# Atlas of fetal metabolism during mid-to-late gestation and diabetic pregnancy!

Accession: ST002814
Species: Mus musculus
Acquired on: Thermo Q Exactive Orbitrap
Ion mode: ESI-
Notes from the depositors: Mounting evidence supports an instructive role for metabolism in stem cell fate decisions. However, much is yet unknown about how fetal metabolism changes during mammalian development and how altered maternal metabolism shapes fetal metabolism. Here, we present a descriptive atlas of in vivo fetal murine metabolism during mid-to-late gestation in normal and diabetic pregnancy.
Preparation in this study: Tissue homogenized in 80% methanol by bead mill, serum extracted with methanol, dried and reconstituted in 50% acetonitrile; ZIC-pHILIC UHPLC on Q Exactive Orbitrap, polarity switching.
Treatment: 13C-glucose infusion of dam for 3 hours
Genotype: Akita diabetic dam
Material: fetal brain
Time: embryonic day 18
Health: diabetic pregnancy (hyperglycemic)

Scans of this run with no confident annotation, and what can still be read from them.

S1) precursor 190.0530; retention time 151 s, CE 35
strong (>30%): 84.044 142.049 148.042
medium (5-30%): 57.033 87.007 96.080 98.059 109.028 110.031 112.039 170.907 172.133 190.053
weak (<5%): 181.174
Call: Ion formula probably C7H12NO3S-. Another ion of the same compound would help confirm this. Some main peaks are unassigned, so the spectrum may be mixed.

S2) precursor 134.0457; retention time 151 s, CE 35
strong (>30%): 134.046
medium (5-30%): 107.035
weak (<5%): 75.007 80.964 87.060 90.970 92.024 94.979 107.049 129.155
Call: The ion is C4H8NO4-. A better scan would help confirm this.

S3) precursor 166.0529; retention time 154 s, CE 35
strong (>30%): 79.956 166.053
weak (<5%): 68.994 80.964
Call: Reads as inorganic or metal-containing ion. A better scan would help confirm this.

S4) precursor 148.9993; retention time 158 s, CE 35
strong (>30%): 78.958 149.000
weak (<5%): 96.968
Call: Reads as inorganic or metal-containing ion.

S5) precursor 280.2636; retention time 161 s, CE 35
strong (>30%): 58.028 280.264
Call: The ion is C18H34NO-.

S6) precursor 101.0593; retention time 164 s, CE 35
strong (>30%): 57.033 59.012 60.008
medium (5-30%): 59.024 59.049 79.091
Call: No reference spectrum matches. No confident formula. Mass differences fit C2H2O to 59.049, C3H6 to 59.012.

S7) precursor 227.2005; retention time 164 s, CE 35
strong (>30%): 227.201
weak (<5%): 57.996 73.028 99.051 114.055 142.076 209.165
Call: Ion formula probably C14H27O2-. A better scan would help confirm this.

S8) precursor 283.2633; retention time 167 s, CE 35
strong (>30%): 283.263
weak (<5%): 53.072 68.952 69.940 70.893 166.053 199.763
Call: Ion formula probably C18H35O2-.

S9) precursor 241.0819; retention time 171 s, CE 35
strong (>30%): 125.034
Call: Ion C10H13N2O5-, likely [M-H]- of C10H14N2O5; structure open. A better scan would help confirm this.
Ranked candidates for C10H14N2O5 [M-H]-: Thymidine, Cc1cn(C2CC(O)C(CO)O2)c(=O)[nH]c1=O 40%; something else 60%

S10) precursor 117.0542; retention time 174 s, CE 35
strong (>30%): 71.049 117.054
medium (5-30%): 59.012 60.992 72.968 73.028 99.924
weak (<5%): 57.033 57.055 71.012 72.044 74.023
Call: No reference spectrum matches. No confident formula. Mass differences fit CH2O2 to 71.049, C4H8 to 60.992.

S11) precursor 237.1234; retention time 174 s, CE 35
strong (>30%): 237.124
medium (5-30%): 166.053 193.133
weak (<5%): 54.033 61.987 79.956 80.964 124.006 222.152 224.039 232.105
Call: Ion formula probably C12H17N2O3-. A better scan would help confirm this.

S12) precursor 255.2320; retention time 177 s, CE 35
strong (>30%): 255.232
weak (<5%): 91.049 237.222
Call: Ion formula probably C16H31O2-. A better scan would help confirm this.
Peak assignments: 237.222 C16H29O-; 255.232 C16H31O2- precursor

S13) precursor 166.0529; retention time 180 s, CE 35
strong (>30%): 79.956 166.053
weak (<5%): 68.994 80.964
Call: Reads as inorganic or metal-containing ion. A better scan would help confirm this.

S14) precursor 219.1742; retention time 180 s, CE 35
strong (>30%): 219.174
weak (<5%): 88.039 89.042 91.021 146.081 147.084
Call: Ion formula probably C15H23O-. The call may need more than this one scan.

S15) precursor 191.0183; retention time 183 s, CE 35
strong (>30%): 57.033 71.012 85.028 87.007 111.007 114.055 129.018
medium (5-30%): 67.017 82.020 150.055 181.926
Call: Ion C6H7O7-, likely [M-H]- of C6H8O7; structure open. Some main peaks are unassigned, so the spectrum may be mixed.
